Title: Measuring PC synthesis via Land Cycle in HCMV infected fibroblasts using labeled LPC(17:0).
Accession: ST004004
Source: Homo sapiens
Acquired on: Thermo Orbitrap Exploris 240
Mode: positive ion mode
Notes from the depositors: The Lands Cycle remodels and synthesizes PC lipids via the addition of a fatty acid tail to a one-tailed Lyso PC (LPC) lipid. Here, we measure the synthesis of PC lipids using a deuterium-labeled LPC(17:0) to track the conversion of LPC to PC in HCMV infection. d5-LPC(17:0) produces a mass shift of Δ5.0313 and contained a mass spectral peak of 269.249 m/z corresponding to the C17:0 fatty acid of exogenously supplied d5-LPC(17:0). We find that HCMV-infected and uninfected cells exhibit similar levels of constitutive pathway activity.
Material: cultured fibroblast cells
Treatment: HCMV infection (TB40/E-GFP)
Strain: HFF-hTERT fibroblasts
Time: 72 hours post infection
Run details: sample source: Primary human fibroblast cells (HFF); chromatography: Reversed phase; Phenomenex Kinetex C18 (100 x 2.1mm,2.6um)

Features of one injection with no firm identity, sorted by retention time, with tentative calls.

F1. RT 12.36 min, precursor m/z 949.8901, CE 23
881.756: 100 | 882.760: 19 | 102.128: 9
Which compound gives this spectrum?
The ion is C59H117N2O6+. Another ion of the same compound would help confirm this. Some main peaks are unassigned, so the spectrum may be mixed. The spectrum may be mixed.

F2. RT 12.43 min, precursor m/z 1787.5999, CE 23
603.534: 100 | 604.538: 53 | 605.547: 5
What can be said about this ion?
Ion formula probably C114H212NO12+. Another ion of the same compound would help confirm this. Some main peaks are unassigned, so the spectrum may be mixed.

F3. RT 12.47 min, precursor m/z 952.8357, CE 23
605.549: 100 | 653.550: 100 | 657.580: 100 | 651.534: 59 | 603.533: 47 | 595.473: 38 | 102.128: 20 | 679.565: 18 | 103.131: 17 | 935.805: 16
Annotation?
The ion is C61H110NO6+. A better scan would help confirm this. Estimated probability 0.97.

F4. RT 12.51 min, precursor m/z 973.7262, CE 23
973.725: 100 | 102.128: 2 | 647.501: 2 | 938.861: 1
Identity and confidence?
The ion is C63H98NaO6+. Another ion of the same compound would help confirm this. The spectrum may be mixed.

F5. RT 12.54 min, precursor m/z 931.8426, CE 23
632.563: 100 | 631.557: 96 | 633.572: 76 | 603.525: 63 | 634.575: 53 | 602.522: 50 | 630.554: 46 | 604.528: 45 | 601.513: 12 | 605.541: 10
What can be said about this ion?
The ion is C58H111N2O6+. Another ion of the same compound would help confirm this.

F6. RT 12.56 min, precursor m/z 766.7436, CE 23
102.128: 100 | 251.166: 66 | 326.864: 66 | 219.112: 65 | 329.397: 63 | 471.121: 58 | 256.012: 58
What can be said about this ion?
Ion formula probably C52H96NO2+. Some main peaks are unassigned, so the spectrum may be mixed.

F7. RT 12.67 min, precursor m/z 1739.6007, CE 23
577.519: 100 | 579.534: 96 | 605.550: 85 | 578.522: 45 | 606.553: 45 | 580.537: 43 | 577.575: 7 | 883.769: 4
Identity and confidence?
The ion is C110H212NO12+. Another ion of the same compound would help confirm this. Some main peaks are unassigned, so the spectrum may be mixed.

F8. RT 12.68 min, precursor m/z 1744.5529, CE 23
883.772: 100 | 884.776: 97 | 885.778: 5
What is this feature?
The ion is C110H208NaO12+. Another ion of the same compound would help confirm this. Some main peaks are unassigned, so the spectrum may be mixed.

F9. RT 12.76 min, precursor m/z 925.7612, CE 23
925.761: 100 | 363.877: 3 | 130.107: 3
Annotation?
Ion formula probably C57H106KO6+. Another ion of the same compound would help confirm this.

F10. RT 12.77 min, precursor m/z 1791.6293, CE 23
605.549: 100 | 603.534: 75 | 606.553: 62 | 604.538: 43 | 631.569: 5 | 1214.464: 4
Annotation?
The ion is C114H216NO12+. Another ion of the same compound would help confirm this. Some main peaks are unassigned, so the spectrum may be mixed.

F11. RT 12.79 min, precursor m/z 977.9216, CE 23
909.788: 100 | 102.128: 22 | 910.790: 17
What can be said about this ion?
Ion formula probably C61H121N2O6+. Another ion of the same compound would help confirm this. Some main peaks are unassigned, so the spectrum may be mixed. The spectrum may be mixed.

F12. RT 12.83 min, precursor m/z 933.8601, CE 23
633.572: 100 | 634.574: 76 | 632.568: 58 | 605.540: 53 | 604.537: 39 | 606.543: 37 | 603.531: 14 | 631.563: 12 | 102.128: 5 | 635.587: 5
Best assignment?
Ion formula probably C58H113N2O6+. Another ion of the same compound would help confirm this.

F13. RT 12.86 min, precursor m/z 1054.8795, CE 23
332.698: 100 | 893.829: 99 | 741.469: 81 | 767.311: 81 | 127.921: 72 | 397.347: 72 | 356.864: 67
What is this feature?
Ion formula probably C69H116NO6+. Some main peaks are unassigned, so the spectrum may be mixed.

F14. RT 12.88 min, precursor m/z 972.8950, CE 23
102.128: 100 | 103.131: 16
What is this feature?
Ion formula probably C62H118NO6+. Estimated probability 0.82.

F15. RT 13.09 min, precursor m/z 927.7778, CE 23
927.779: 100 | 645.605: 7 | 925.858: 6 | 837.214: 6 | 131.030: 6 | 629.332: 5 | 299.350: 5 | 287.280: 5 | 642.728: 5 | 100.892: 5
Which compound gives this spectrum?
The ion is C57H108KO6+. Another ion of the same compound would help confirm this.
